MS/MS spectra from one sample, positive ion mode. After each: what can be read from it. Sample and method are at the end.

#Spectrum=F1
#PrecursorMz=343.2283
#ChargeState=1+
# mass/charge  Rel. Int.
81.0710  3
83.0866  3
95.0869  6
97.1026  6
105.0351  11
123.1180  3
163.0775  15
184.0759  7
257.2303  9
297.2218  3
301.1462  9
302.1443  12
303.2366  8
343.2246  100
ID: Precursor loses C3H2O3 to 257.2303. Fragments with one fitting formula: 123.1180 C9H15+. Formula: undetermined. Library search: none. Retention time: 438 s.

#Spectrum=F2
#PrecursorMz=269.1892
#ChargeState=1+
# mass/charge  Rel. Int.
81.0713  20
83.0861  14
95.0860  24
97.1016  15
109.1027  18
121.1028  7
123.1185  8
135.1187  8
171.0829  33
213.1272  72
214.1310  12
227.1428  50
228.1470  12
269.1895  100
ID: Precursor loses C3H6 to 227.1428, C4H8 to 213.1272. Fragments with one fitting formula: 97.1016 C7H13+, 95.0860 C7H11+, 83.0861 C6H11+. Formula: undetermined. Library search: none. Retention time: 413 s.

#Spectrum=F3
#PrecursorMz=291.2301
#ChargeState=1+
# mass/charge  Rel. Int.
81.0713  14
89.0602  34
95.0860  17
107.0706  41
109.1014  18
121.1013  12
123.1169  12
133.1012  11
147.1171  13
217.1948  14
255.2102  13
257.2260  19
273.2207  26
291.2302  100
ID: Precursor loses H2O to 273.2207, 2 H2O to 255.2102. Fragments with one fitting formula: 147.1171 C11H15+, 109.1014 C8H13+, 107.0706 C4H11O3+, 95.0860 C7H11+, 89.0602 C4H9O2+. Commonly read as 89.0602 (polyethylene glycol unit), though other structures fit. Formula: undetermined. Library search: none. Retention time: 424 s.

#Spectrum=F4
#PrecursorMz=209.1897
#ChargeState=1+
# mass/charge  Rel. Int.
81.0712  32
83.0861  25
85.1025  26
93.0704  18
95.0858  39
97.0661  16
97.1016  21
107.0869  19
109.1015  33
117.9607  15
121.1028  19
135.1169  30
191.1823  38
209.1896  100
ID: C14H25O+; most likely C14H24O as [M+H]+. No structure assigned. This scan alone may not settle the call. Retention time: 409 s.

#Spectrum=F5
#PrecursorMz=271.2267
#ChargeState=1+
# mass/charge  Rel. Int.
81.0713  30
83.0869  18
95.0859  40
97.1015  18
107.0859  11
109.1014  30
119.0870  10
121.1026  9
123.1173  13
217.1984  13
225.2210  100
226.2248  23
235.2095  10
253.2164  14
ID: The ion is C16H31O3+. This scan alone may not settle the call. Retention time: 409 s.

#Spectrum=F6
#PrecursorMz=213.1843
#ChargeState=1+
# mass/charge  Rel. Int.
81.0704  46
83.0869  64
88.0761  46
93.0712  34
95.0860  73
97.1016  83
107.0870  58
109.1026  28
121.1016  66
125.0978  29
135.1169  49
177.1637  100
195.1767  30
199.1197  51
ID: Precursor loses 2 H2O to 177.1637. Fragments with one fitting formula: 97.1016 C7H13+, 95.0860 C7H11+, 81.0704 C6H9+. Formula: undetermined. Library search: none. Retention time: 413 s.

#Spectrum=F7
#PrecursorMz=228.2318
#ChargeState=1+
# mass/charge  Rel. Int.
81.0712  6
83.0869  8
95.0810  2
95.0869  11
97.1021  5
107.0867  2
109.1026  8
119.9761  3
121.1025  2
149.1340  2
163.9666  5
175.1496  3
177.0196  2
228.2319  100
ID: C14H30NO+; most likely C14H29NO as [M+H]+. No structure assigned. This scan alone may not settle the call. Retention time: 438 s.
Chance of each structure for C14H29NO [M+H]+: Tetradecanamide, CCCCCCCCCCCCCC(N)=O: 14% | NN-Dimethyllauramide, CCCCCCCCCCCC(=O)N(C)C: 3% | none of these: 83%

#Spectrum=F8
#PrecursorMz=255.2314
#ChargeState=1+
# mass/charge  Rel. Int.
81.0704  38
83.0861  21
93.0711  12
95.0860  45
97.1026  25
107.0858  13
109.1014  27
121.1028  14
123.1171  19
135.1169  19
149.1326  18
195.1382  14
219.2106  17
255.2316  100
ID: Precursor loses 2 H2O to 219.2106. The ion is C16H31O2+. Likely class: Fatty Acyls. This scan alone may not settle the call. Retention time: 404 s.

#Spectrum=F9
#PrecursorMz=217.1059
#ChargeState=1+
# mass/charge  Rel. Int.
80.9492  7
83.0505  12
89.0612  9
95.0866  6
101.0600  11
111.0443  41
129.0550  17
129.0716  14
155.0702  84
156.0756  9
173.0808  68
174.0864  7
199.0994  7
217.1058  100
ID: Fragments with one fitting formula: 129.0550 C6H9O3+, 111.0443 C6H7O2+, 101.0600 C5H9O2+. Formula: undetermined. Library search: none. Retention time: 419 s.

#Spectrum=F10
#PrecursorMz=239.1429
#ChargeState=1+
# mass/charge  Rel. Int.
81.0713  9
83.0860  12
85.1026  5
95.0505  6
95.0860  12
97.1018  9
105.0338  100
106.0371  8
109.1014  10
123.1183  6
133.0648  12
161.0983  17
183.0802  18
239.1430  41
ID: Ion formula probably C17H19O+. This spectrum alone may not be enough to confirm it. Retention time: 412 s.

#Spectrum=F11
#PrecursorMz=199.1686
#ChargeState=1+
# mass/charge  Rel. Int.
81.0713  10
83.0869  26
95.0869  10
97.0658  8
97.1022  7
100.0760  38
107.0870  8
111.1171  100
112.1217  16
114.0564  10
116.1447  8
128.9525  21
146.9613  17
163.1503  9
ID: Ion formula probably C12H23O2+. This spectrum alone may not be enough to confirm it. Retention time: 424 s.

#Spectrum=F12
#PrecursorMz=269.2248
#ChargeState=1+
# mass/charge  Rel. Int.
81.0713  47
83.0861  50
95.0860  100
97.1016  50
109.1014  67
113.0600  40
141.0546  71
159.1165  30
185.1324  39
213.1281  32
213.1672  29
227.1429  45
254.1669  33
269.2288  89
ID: Ion formula probably C20H29+. Another ion of the same compound would help confirm this. Retention time: 419 s.

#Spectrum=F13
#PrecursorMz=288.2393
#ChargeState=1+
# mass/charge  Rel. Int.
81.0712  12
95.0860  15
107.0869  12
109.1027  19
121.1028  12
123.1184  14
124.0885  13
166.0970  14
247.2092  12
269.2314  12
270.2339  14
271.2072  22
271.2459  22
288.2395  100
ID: Formula: undetermined. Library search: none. Retention time: 444 s.

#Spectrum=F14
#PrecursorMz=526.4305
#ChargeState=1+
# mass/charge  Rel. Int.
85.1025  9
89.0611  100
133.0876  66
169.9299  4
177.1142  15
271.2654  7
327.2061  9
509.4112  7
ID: The ion is C27H60NO8+. This scan alone may not settle the call. Retention time: 442 s.

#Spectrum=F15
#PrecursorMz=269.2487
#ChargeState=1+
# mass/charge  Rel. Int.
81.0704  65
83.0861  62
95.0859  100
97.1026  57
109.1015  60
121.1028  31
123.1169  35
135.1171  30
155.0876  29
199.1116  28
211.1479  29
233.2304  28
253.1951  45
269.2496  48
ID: Fragments with one fitting formula: 123.1169 C9H15+, 109.1015 C8H13+, 95.0859 C7H11+, 83.0861 C6H11+, 81.0704 C6H9+. Formula: undetermined. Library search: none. Retention time: 441 s.

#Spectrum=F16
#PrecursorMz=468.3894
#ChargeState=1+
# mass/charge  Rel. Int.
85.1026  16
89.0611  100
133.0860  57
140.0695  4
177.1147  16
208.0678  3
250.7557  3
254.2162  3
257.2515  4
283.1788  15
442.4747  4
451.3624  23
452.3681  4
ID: Ion formula probably C24H54NO7+. This spectrum alone may not be enough to confirm it. Retention time: 418 s.

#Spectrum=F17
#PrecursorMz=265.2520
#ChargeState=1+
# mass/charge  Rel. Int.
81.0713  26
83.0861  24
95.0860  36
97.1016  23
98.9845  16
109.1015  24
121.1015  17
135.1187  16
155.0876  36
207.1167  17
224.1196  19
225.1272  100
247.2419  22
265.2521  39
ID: Precursor loses H2O to 247.2419. The ion is C18H33O+. This scan alone may not settle the call. Much of the strong signal is not assigned to this ion. Retention time: 403 s.

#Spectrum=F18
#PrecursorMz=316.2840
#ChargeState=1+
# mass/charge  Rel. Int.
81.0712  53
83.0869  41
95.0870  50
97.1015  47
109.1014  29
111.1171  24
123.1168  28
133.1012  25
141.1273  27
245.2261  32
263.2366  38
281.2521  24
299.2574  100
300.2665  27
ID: C18H38NO3+; most likely C18H34O3 as [M+NH4]+. No structure assigned. This scan alone may not settle the call. Retention time: 427 s.
Chance of each structure for C18H34O3 [M+NH4]+: 10-Oxooctadecanoic acid, CCCCCCCCC(=O)CCCCCCCCC(=O)O: 24% | FA 18:1+1O, CCCCCCCCC1OC1CCCCCCCC(=O)O: 22% | 13-oxo-octadecanoic acid, CCCCCC(=O)CCCCCCCCCCCC(=O)O: 3% | 8-oxo-octadecanoic acid, CCCCCCCCCCC(=O)CCCCCCC(=O)O: 3% | none of these: 48%

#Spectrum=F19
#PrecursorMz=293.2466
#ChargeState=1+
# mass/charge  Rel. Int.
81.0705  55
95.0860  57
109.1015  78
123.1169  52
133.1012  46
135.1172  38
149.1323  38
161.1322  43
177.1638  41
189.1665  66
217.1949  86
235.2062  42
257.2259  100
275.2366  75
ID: Precursor loses H2O to 275.2366. Fragments with one fitting formula: 133.1012 C10H13+, 123.1169 C9H15+, 109.1015 C8H13+, 95.0860 C7H11+, 81.0705 C6H9+. Formula: undetermined. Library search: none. Retention time: 443 s.

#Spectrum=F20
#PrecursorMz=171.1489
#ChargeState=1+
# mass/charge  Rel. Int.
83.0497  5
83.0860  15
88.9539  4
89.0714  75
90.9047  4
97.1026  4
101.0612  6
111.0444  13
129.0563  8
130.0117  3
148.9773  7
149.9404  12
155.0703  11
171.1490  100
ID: C9H19N2O+; most likely C9H18N2O as [M+H]+. No structure assigned. Retention time: 403 s.

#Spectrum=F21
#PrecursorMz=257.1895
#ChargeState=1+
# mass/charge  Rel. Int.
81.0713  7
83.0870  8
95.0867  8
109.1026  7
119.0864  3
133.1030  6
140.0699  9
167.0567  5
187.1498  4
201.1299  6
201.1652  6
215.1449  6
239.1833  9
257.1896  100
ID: Precursor loses C3H6 to 215.1449. Fragments with one fitting formula: 119.0864 C9H11+. Formula: undetermined. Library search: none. Retention time: 432 s.

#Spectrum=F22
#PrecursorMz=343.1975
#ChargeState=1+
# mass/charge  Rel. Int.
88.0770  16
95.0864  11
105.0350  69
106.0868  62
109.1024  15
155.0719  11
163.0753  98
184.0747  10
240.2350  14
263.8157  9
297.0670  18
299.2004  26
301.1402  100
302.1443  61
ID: Fragments with one fitting formula: 106.0868 C4H12NO2+, 95.0864 C7H11+. Formula: undetermined. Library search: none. Retention time: 420 s.

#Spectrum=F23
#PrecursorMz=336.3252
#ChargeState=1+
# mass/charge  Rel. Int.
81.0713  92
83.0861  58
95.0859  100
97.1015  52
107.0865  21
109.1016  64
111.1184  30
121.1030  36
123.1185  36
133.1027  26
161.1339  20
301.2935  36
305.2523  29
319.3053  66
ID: Ion formula probably C22H42NO+. This scan alone may not settle the call. Retention time: 436 s.

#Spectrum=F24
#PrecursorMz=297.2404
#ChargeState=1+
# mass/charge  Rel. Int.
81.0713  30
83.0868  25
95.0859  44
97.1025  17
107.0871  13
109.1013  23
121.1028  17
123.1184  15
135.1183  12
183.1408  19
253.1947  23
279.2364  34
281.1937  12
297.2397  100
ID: Fragments with one fitting formula: 95.0859 C7H11+. Formula: undetermined. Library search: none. Retention time: 406 s.

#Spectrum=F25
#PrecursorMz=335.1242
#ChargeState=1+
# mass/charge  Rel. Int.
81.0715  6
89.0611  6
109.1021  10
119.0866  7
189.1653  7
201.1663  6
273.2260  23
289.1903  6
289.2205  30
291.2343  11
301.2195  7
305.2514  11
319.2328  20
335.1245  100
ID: Fragments with one fitting formula: 119.0866 C9H11+, 109.1021 C8H13+. Formula: undetermined. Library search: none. Retention time: 411 s.

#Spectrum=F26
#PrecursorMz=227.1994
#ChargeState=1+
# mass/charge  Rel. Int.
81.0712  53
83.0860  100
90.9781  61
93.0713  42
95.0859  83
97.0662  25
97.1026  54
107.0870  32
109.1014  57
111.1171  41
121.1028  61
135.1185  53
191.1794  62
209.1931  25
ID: Precursor loses 2 H2O to 191.1794. C14H27O2+; most likely C14H26O2 as [M+H]+. No structure assigned. This scan alone may not settle the call. Retention time: 429 s.

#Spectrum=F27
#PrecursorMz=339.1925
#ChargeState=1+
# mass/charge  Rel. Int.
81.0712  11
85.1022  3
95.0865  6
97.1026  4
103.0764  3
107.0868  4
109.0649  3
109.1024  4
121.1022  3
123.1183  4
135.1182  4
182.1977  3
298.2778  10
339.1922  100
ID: Fragments with one fitting formula: 121.1022 C9H13+, 103.0764 C5H11O2+, 95.0865 C7H11+, 85.1022 C6H13+. Formula: undetermined. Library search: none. Retention time: 433 s.

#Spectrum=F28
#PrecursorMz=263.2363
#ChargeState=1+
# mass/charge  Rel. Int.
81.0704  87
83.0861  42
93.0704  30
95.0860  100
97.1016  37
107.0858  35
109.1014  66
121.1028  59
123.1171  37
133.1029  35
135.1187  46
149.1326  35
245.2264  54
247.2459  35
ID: Precursor loses H2O to 245.2264. Fragments with one fitting formula: 123.1171 C9H15+, 109.1014 C8H13+, 95.0860 C7H11+, 83.0861 C6H11+, 81.0704 C6H9+. Tentative formulas, best first: C18H31O+ (score 0.90, explains 51%). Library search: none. Retention time: 426 s.

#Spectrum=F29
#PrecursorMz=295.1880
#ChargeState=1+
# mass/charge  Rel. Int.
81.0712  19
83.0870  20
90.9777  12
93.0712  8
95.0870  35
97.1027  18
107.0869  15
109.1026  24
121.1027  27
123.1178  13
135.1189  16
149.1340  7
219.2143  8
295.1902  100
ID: The ion is C15H28NaO4+. Another ion of the same compound would help confirm this. Retention time: 418 s.

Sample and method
Organism listed for the study: Homo sapiens
Instrument: Q Exactive
Study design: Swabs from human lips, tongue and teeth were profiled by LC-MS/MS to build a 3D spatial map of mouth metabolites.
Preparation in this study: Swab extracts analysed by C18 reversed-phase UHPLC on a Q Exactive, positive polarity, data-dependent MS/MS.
Method: C18 RP-UHPLC, Q Exactive, positive mode
Data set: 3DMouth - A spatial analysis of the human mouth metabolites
